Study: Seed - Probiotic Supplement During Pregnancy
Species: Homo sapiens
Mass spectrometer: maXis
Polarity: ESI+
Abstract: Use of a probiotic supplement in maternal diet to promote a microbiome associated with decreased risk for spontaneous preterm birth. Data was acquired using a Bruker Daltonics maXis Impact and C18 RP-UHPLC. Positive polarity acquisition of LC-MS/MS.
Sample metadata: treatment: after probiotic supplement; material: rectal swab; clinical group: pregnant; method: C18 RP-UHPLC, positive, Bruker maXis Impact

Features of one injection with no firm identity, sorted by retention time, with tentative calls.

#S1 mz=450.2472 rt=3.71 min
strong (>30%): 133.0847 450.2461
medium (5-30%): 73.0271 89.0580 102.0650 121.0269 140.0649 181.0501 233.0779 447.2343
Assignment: Fragments with one fitting formula: 89.0580 C4H9O2+, 73.0271 C3H5O2+.

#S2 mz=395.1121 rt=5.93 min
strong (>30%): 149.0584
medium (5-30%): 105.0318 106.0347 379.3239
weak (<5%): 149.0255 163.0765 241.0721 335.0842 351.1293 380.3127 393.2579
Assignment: Formula candidates: C19H19F3N2O2P+ 0.13.

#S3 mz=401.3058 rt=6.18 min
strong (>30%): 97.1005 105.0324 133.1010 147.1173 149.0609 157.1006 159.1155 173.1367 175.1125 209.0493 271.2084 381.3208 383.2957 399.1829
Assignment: Ion formula probably C26H41O3+. Confidence 0.80.
Candidates for C26H40O3 [M+H]+, with the chance of each: 0.16 Prasterone enanthate, CCCCCCC(=O)OC1CCC2(C)C(=CCC3C4CCC(=O)C4(C)CCC32)C1; 0.11 CC1CCC2(CC3C(CC4C5CC=C6CC(O)CCC6(C)C5CCC34C)O2)OC1; 0.73 none of these
Peaks: 97.1005 = C7H13+; 105.0324 = C7H5O+; 133.1010 = C10H13+; 147.1173 = C11H15+; 149.0609 = C9H9O2+; 157.1006 = C12H13+; 159.1155 = C12H15+; 175.1125 = C12H15O+; 271.2084 = C19H27O+; 383.2957 = C26H39O2+ (loss of H2O)

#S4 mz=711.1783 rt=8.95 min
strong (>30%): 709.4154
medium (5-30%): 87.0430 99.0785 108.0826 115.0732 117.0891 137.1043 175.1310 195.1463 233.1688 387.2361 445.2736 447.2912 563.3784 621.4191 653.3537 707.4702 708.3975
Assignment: Fragments with one fitting formula: 108.0826 C7H10N+, 87.0430 C4H7O2+.

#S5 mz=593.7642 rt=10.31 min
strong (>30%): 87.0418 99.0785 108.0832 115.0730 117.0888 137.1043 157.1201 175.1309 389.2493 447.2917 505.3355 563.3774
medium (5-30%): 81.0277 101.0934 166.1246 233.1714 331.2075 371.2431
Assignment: Fragments with one fitting formula: 166.1246 C10H16NO+.
